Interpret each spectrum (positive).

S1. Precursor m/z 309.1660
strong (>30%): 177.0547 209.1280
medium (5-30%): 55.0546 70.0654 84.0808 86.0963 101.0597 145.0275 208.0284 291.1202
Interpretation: Small ions: 101.0597 C5H9O2+, 86.0963 C5H12N+, 84.0808 C5H10N+, 70.0654 C4H8N+, 55.0546 C4H7+. Often a marker: 70.0654 (proline immonium); isomers are possible. Formula: undetermined. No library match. RT 2.4 min.

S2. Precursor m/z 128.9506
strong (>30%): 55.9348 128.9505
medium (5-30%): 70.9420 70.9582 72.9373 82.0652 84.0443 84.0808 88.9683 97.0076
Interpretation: Reads as inorganic or metal-containing ion. RT 2.2 min.

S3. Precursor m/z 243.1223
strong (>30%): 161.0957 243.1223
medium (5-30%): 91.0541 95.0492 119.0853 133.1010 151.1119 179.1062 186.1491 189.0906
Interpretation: Precursor loses 3 H2O to 189.0906, CH2O2 + H2O to 179.1062. Small ions: 151.1119 C10H15O+, 133.1010 C10H13+, 119.0853 C9H11+, 95.0492 C6H7O+, 91.0541 C7H7+. Often a marker: 91.0541 (benzyl or tropylium); isomers are possible. Formula: undetermined. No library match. RT 2.4 min.

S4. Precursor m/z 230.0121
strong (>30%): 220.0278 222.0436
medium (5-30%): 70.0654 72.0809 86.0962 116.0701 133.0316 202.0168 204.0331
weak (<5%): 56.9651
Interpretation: Precursor loses CO to 202.0168. Formula: undetermined. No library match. RT 2.4 min.

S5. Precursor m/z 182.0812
strong (>30%): 136.0756 [C8H10NO+ (loss of CH2O2)] 151.0864 182.0809 [C9H12NO3+ (precursor)]
medium (5-30%): 122.0599 [C7H8NO+ (loss of C2H4O2)] 123.0440 [C7H7O2+ (loss of C2H5NO)] 123.0682 [C7H9NO+•] 140.0705 [C7H10NO2+ (loss of C2H2O)] 152.0894 164.0705 [C9H10NO2+ (loss of H2O)] 176.9794
Interpretation: Ion C9H12NO3+, likely [M+H]+ of C9H11NO3; structure open. RT 2.2 min.

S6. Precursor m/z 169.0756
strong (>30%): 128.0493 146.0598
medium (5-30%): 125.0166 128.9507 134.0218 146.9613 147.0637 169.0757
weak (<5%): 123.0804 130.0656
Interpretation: Reads as calcium adduct ion (CaC5H13N4+). RT 2.4 min.

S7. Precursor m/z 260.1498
strong (>30%): 116.0704 [C5H10NO2+] 120.0806 [C8H10N+] 184.1329 [C10H18NO2+ (loss of C2H4O3)]
medium (5-30%): 70.0653 [C4H8N+] 86.0964 [C5H12N+] 182.1541 [C11H20NO+ (loss of CH2O4)] 226.1429
weak (<5%): 88.0392 [C3H6NO2+] 166.1228 208.1331
Interpretation: Ion formula probably C12H22NO5+. RT 2.2 min.

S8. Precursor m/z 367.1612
strong (>30%): 147.0914 [C9H11N2+] 281.1488 [C14H21N2O4+ (loss of C2H2N2O2)]
medium (5-30%): 84.0807 [C5H10N+] 207.1124 [C11H15N2O2+] 282.1530 350.1342 [C16H20N3O6+ (loss of NH3)]
weak (<5%): 70.0655 108.0441 130.0860 238.1441
Interpretation: Ion formula probably C16H23N4O6+. A better scan would help confirm this. RT 2.3 min.

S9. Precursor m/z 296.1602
strong (>30%): 296.1595 [C14H22N3O4+ (precursor)]
medium (5-30%): 72.0811 [C4H10N+] 84.0812 [C5H10N+] 162.1023 [C9H12N3+]
weak (<5%): 63.0962 70.0655 [C4H8N+] 80.8767 154.0523 [C10H6N2+•] 197.1289 [C10H17N2O2+ (loss of C4H5NO2)]
Interpretation: Ion formula probably C14H22N3O4+. RT 2.3 min.

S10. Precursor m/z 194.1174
strong (>30%): 135.0438 [C8H7O2+ (loss of C3H9N)] 194.1172 [C11H16NO2+ (precursor)]
medium (5-30%): 58.0655 [C3H8N+] 170.9142 188.9241
weak (<5%): 107.0488 [C7H7O+ (loss of C4H9NO)] 133.1009 136.0470 138.0663 150.1263
Interpretation: [M]+ of C11H16NO2; a weak lead is (4-carboxyphenyl)methyl-trimethylazanium, C[N+](C)(C)Cc1ccc(C(=O)O)cc1 or something close to it. RT 2.2 min.
Structure candidates for C11H16NO2 [M]+, most likely first: (4-carboxyphenyl)methyl-trimethylazanium, C[N+](C)(C)Cc1ccc(C(=O)O)cc1: 0.49; (3-carboxyphenyl)methyl-trimethylazanium, C[N+](C)(C)Cc1cccc(C(=O)O)c1: 0.06; not listed: 0.45

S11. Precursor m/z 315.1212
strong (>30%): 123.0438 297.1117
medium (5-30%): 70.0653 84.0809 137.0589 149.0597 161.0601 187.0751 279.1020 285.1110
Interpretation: Precursor loses H2O to 297.1117. Small ions: 123.0438 C7H7O2+, 84.0809 C5H10N+, 70.0653 C4H8N+. Formula: undetermined. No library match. RT 2.4 min.

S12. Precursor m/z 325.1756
strong (>30%): 325.1750 [C16H25N2O5+ (precursor)]
medium (5-30%): 207.1124 [C11H15N2O2+] 225.1230 [C11H17N2O3+] 307.1642 [C16H23N2O4+ (loss of H2O)]
weak (<5%): 55.0546 [C4H7+] 83.0491 [C5H7O+] 101.0596 [C5H9O2+] 125.0710 [C6H9N2O+] 126.0546 [C6H8NO2+] 226.1263
Interpretation: Ion formula probably C16H25N2O5+. A better scan would help confirm this. RT 2.4 min.

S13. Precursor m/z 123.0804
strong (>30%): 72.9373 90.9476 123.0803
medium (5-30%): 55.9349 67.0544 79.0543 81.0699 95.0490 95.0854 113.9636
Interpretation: Ion C8H11O+, likely [M+H]+ of C8H10O; structure open. RT 2.1 min.

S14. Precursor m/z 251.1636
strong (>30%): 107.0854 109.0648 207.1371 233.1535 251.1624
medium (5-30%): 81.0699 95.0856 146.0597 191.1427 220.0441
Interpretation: Precursor loses H2O to 233.1535, C2H4O2 to 191.1427. Small ions: 109.0648 C7H9O+, 107.0854 C8H11+, 95.0856 C7H11+, 81.0699 C6H9+. Formula: undetermined. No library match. RT 2.4 min.

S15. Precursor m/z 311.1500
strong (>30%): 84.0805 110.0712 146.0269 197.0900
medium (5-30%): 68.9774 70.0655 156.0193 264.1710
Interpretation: Small ions: 110.0712 C5H8N3+, 84.0805 C5H10N+, 70.0655 C4H8N+. Often a marker: 110.0712 (histidine immonium), 84.0805 (lysine or pipecolate immonium), 70.0655 (proline immonium); isomers are possible. Formula: undetermined. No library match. RT 2.1 min.

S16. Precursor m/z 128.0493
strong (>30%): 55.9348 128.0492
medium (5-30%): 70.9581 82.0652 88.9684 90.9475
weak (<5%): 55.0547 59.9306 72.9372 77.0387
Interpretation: Ion formula C9H6N+; adduct and structure open. This ion alone may not settle the call. Some main peaks are unassigned, so the spectrum may be mixed. RT 2.3 min.

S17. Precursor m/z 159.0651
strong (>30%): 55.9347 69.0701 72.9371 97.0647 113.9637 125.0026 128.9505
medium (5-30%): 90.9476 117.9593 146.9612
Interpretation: Ion formula probably C7H11O4+. A better scan would help confirm this. RT 2.1 min.

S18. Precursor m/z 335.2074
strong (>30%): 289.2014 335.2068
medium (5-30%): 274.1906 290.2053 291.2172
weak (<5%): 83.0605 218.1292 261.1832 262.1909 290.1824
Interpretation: Precursor loses CH2O2 to 289.2014. Candidate ion formulas, none certain: C17H27N4O3+ (score 0.87, explains 81%). The first would be C17H26N4O3 as [M+H]+. Assuming C17H27N4O3+: fragments: 291.2172 C16H27N4O+, 289.2014 C16H25N4O+, 274.1906 C16H24N3O+. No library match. RT 2.3 min.

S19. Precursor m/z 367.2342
strong (>30%): 84.0805 [C5H10N+] 179.1174 [C10H15N2O+] 281.1481 [C14H21N2O4+ (loss of C4H10N2)] 350.2062 [C18H28N3O4+ (loss of NH3)] 367.2343 [C18H31N4O4+ (precursor)]
medium (5-30%): 86.0964 [C5H12N+] 147.0917 [C9H11N2+] 207.1123 [C11H15N2O2+] 262.1911 [C15H24N3O+] 350.1356
Interpretation: Ion C18H31N4O4+, likely [M+H]+ of C18H30N4O4; structure open. A better scan would help confirm this. RT 2.2 min.

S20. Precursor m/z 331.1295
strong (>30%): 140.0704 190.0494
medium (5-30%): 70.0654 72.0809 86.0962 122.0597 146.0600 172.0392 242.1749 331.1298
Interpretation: Small ions: 140.0704 C7H10NO2+, 122.0597 C7H8NO+, 86.0962 C5H12N+, 72.0809 C4H10N+, 70.0654 C4H8N+. Candidate ion formulas, none certain: C17H19N2O5+ (score 0.20, explains 75%). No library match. RT 2.3 min.

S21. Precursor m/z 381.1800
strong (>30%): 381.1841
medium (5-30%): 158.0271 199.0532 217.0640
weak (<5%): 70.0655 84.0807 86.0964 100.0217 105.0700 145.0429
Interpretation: Small ions: 105.0700 C8H9+, 86.0964 C5H12N+, 84.0807 C5H10N+, 70.0655 C4H8N+. Formula: undetermined. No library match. RT 2.3 min.

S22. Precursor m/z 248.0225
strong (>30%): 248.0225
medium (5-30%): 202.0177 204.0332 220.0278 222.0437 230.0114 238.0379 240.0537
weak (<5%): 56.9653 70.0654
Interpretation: Reads as calcium adduct ion (CaC10H10NO4+). RT 2.4 min.

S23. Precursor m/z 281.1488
strong (>30%): 281.1486 [C14H21N2O4+ (precursor)]
medium (5-30%): 70.0655 [C4H8N+] 84.0809 [C5H10N+] 86.0968 [C5H12N+] 96.0444 [C5H6NO+] 144.1015 [C7H14NO2+] 154.9673 225.2223
weak (<5%): 61.0107 82.0150
Interpretation: Ion formula probably C14H21N2O4+. A better scan would help confirm this. RT 2.1 min.

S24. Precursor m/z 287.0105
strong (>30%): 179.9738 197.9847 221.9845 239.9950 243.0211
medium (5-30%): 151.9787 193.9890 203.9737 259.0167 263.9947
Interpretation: Reads as iron adduct ion (FeC12H11N2O3+). RT 2.4 min.

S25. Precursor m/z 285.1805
strong (>30%): 285.1802 [C14H25N2O4+ (precursor)]
medium (5-30%): 101.0596 [C5H9O2+] 108.0805 [C7H10N+] 168.1017 [C9H14NO2+] 188.0685
weak (<5%): 55.0546 [C4H7+] 70.0653 [C4H8N+] 84.0806 [C5H10N+] 150.0912 [C9H12NO+] 158.1172 [C8H16NO2+]
Interpretation: Ion formula probably C14H25N2O4+. RT 2.3 min.
Structure candidates for C14H24N2O4 [M+H]+, most likely first: O=C(O)CCCCN=CCCC=NCCCCC(=O)O (in silico): 0.13; not listed: 0.87

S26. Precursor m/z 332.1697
strong (>30%): 94.0650 [C6H8N+] 112.0755 [C6H10NO+]
medium (5-30%): 69.0700 [C5H9+] 121.0647 [C8H9O+] 125.0596 [C7H9O2+] 139.0752 [C8H11O2+] 146.0447 [C5H8NO4+] 167.0702 [C9H11O3+] 185.0805 [C9H13O4+] 332.1692 [C15H26NO7+ (precursor)]
Interpretation: Ion formula probably C15H26NO7+. RT 2.4 min.

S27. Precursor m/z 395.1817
strong (>30%): 116.0707 [C5H10NO2+] 198.0918 [C13H12NO+] 234.1120 [C13H16NO3+] 341.1493 [C19H21N2O4+ (loss of 3 H2O)] 359.1598 [C19H23N2O5+ (loss of 2 H2O)]
medium (5-30%): 70.0656 [C4H8N+] 110.0711 120.0809 [C8H10N+] 216.1036 263.1399 [C14H19N2O3+]
Interpretation: Ion C19H27N2O7+, likely [M+H]+ of C19H26N2O7; structure open. A better scan would help confirm this. RT 2.3 min.

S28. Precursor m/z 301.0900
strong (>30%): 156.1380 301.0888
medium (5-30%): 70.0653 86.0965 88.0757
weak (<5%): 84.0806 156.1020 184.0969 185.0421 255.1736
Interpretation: Small ions: 88.0757 C4H10NO+, 86.0965 C5H12N+, 70.0653 C4H8N+. Formula: undetermined. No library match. RT 2.2 min.

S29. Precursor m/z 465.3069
strong (>30%): 100.0754 [C5H10NO+] 130.0861 [C6H12NO2+] 171.1491 [C9H19N2O+] 465.3061 [C24H41N4O5+ (precursor)]
medium (5-30%): 84.0806 [C5H10N+] 201.1598 [C10H21N2O2+] 277.2444
weak (<5%): 70.0659 [C4H8N+] 129.1023 [C6H13N2O+] 317.2554
Interpretation: Ion C24H41N4O5+, likely [M+H]+ of C24H40N4O5; structure open. A better scan would help confirm this. RT 2.1 min.

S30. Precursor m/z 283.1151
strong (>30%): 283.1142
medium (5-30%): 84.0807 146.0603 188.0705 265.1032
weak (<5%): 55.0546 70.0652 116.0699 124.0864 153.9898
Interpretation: Small ions: 124.0864 C6H10N3+, 116.0699 C5H10NO2+, 84.0807 C5H10N+, 70.0652 C4H8N+, 55.0546 C4H7+. Often a marker: 84.0807 (lysine or pipecolate immonium), 70.0652 (proline immonium); isomers are possible. Formula: undetermined. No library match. RT 2.4 min.

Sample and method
Organism: Mus musculus
MS platform: Q Exactive
Run details: latitude and longitude as deposited: 42.06 N, 87.67 W; method: C18 reverse phase, positive mode, Q Exactive; treatment: MV; extract: methanol-water (1:1); strain: C57BL/6N; sleep: sleep deprivation; material: stool; time: pre sleep deprivation
Study: ONR Primary - Stool
Tags: sleep, GNPS, ONR, Stool, Metabolomics
Accession: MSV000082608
